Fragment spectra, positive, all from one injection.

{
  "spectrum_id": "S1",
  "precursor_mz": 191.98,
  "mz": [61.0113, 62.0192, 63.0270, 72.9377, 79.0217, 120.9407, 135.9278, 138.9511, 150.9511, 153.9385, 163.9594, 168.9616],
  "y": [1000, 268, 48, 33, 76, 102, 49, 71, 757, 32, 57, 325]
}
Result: Reads as inorganic or metal-containing ion. (p = 0.80). Observed at 0.9 min.

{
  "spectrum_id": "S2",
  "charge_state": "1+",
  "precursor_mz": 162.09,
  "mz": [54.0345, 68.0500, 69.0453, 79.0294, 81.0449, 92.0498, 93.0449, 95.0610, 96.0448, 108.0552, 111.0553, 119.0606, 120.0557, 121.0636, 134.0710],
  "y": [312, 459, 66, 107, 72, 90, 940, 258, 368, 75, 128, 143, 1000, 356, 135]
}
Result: Fragments with one fitting formula: 134.0710 C7H8N3+, 120.0557 C6H6N3+, 119.0606 C7H7N2+, 96.0448 C5H6NO+, 93.0449 C5H5N2+, 92.0498 C6H6N+, 68.0500 C4H6N+. Observed at 0.7 min.

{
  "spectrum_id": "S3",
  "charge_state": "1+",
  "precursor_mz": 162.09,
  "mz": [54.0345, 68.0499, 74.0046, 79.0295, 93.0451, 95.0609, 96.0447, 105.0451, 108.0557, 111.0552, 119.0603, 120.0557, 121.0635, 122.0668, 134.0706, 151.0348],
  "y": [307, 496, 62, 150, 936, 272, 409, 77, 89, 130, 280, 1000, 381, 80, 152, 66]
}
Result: Fragments with one fitting formula: 120.0557 C6H6N3+, 119.0603 C7H7N2+, 108.0557 C5H6N3+, 105.0451 C6H5N2+, 96.0447 C5H6NO+, 95.0609 C5H7N2+, 93.0451 C5H5N2+, 68.0499 C4H6N+. Observed at 0.4 min.

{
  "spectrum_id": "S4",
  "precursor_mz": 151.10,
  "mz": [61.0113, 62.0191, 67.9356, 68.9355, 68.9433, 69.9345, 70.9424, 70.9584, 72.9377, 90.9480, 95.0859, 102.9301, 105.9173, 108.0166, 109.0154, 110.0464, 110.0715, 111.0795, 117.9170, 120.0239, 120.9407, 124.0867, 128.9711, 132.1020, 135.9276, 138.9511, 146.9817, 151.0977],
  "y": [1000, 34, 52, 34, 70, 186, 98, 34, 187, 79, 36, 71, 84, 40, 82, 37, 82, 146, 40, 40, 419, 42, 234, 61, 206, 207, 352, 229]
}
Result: Fragments with one fitting formula: 110.0715 C5H8N3+. Observed at 0.8 min.

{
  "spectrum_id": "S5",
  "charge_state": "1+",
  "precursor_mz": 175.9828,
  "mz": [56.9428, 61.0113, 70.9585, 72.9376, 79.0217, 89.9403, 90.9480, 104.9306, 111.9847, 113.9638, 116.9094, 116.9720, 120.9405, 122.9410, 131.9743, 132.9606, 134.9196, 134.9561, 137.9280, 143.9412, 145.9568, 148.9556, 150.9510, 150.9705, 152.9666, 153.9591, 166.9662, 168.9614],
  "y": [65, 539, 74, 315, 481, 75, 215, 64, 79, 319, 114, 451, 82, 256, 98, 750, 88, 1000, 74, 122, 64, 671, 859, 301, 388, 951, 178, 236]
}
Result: Reads as inorganic or metal-containing ion. (p = 0.80). Observed at 0.9 min.

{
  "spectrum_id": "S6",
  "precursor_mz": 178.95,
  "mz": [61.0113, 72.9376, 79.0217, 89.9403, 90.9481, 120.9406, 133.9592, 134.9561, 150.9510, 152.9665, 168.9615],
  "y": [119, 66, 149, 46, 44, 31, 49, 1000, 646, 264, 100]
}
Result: Reads as inorganic or metal-containing ion. (p = 0.80). Observed at 0.8 min.

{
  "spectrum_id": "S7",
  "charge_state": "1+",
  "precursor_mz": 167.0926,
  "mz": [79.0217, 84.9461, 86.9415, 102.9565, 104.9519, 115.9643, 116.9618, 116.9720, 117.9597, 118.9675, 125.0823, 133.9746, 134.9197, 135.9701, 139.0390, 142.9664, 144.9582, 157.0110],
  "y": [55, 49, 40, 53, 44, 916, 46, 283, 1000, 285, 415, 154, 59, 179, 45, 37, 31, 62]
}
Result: Reads as inorganic or metal-containing ion. (p = 0.80). Observed at 0.8 min.

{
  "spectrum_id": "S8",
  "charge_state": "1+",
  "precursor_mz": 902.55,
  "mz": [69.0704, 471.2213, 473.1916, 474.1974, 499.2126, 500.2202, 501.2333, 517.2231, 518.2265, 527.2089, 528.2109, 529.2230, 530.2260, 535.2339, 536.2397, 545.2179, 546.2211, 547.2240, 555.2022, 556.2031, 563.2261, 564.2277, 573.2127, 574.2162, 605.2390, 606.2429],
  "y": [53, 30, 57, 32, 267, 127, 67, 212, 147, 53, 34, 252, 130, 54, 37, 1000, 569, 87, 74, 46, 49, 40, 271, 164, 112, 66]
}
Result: Ion C55H73N4O7+, likely [M+H]+ of C55H72N4O7; structure open. What was isolated is the M+1 isotope of that ion. (p = 0.83). Observed at 0.8 min.

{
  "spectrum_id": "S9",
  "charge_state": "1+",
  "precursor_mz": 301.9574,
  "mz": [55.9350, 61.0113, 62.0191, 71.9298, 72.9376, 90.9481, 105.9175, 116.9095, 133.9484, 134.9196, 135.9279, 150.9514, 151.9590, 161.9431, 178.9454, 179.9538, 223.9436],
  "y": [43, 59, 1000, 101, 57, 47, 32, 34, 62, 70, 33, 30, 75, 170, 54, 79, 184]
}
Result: Reads as inorganic or metal-containing ion. (p = 0.80). Observed at 0.9 min.

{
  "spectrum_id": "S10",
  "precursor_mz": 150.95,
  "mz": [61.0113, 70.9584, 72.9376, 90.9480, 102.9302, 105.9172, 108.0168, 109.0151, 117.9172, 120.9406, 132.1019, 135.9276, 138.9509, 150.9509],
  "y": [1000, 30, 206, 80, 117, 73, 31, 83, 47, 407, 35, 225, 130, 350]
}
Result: Reads as inorganic or metal-containing ion. (p = 0.80). Observed at 0.9 min.

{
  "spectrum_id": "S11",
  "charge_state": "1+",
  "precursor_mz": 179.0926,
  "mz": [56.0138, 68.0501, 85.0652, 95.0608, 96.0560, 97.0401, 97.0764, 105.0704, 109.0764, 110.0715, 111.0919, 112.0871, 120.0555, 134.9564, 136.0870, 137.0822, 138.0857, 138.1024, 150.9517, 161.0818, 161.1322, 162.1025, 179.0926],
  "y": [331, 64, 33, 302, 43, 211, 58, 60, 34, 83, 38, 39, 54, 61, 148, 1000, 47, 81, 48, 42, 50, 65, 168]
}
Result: Fragments with one fitting formula: 137.0822 C6H9N4+, 136.0870 C7H10N3+, 120.0555 C6H6N3+, 110.0715 C5H8N3+, 105.0704 C8H9+, 97.0764 C5H9N2+, 97.0401 C4H5N2O+, 95.0608 C5H7N2+. Observed at 0.8 min.

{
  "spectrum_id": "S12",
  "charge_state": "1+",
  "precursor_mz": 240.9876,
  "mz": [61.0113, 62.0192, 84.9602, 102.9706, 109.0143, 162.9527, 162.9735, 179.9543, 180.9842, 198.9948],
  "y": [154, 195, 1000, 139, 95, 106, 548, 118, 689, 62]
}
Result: Reads as inorganic or metal-containing ion. This scan alone may not settle the call. (p = 0.78). Observed at 0.9 min.

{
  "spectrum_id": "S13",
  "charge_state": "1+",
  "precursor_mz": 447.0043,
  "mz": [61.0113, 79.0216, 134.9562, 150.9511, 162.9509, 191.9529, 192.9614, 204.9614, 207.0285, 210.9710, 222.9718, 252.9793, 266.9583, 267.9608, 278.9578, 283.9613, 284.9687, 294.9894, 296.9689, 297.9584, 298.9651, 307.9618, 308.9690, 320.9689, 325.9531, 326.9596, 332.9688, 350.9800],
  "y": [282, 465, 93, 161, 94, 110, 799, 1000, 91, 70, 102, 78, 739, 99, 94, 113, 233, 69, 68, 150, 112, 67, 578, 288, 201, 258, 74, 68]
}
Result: Reads as inorganic or metal-containing ion. (p = 0.80). Observed at 0.9 min.

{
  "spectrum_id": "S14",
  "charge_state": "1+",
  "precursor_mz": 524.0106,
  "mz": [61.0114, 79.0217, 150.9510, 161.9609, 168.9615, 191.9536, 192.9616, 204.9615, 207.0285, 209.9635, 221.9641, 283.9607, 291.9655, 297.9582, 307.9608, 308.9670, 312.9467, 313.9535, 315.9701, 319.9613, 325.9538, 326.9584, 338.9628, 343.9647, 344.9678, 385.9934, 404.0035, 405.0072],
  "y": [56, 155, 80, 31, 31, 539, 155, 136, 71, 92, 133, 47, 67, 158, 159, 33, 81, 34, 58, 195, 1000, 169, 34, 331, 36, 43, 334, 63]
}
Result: Reads as inorganic or metal-containing ion. (p = 0.80). Observed at 0.9 min.

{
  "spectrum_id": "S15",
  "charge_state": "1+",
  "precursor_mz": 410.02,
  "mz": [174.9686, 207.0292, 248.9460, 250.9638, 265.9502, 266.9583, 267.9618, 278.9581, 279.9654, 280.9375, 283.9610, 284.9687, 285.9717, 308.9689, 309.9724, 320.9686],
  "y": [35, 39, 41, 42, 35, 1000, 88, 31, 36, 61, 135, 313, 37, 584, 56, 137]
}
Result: Reads as inorganic or metal-containing ion. (p = 0.80). Observed at 0.9 min.

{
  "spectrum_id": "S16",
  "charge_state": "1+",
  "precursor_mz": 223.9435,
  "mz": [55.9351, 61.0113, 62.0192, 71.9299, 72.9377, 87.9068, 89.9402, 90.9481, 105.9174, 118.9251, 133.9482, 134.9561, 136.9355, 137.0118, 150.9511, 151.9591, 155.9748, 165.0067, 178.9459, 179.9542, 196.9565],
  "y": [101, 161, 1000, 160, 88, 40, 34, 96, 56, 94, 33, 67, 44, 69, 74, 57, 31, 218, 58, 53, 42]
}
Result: Reads as inorganic or metal-containing ion. (p = 0.80). Observed at 0.9 min.

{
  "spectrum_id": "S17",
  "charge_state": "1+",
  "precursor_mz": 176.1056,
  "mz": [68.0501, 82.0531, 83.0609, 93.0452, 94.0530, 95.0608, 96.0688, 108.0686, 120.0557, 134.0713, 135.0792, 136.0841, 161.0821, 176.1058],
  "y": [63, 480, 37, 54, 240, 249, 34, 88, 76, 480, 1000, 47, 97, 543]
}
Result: Fragments with one fitting formula: 161.0821 C8H9N4+, 134.0713 C7H8N3+, 120.0557 C6H6N3+. Observed at 0.8 min.

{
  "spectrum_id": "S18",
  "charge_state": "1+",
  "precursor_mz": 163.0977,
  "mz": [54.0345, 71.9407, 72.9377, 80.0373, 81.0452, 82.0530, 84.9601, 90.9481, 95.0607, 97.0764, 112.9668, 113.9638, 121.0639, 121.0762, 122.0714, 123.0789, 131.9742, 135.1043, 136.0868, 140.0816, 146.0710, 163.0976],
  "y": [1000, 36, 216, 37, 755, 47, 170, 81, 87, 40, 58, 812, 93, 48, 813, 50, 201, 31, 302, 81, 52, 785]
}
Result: Fragments with one fitting formula: 146.0710 C8H8N3+, 136.0868 C7H10N3+, 122.0714 C6H8N3+, 95.0607 C5H7N2+, 81.0452 C4H5N2+. Observed at 0.8 min.

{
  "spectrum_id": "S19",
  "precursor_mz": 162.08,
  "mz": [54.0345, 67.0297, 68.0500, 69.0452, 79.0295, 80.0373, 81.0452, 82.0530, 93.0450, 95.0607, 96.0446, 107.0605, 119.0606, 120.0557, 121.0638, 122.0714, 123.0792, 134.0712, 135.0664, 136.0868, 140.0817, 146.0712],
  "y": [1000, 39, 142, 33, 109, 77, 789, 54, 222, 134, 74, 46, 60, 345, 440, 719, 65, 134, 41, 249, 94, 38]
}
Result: Fragments with one fitting formula: 119.0606 C7H7N2+, 96.0446 C5H6NO+, 95.0607 C5H7N2+, 93.0450 C5H5N2+, 68.0500 C4H6N+. Observed at 0.8 min.

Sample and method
Species: Euphorbiaceae
Acquired on: Q-Exactive Plus
Preparation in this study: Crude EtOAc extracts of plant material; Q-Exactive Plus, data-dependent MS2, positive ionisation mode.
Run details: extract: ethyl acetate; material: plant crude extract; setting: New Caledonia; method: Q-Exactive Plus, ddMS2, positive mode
Project: New Caledonian Euphorbiaceae part1
Repository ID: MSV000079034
